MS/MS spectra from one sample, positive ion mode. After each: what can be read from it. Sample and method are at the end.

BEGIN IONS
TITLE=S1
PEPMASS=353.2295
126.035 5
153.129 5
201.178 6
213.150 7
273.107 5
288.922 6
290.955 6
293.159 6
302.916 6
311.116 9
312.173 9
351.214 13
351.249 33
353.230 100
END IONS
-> Tentative composition C20H33O5+. This scan alone may not settle the call. RT = 4.3 min

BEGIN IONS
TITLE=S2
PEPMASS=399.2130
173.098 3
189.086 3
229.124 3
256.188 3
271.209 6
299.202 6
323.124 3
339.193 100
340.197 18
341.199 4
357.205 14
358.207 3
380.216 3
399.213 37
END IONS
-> Tentative composition C22H32NaO5+. (p = 0.77). RT = 4.3 min.
Peak assignments: 399.213 = C22H32NaO5+ (precursor) | 339.193 = C20H28NaO3+ loss of C2H4O2 | 299.202 = C20H27O2+ loss of C2H5NaO3 | 271.209 = C19H27O+ loss of C3H5NaO4

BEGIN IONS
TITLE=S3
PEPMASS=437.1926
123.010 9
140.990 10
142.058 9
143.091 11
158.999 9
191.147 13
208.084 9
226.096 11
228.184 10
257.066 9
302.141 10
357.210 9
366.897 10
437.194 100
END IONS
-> Tentative composition C24H30NaO6+. Another ion of the same compound would help confirm this. RT = 3.8 min

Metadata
Species: Cyanobacteria
Acquired on: maXis
Preparation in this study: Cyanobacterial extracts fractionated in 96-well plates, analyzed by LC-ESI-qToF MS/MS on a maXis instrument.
Run details: method: LC-ESI-qToF MS/MS, maXis
Title: Cyanobacteria
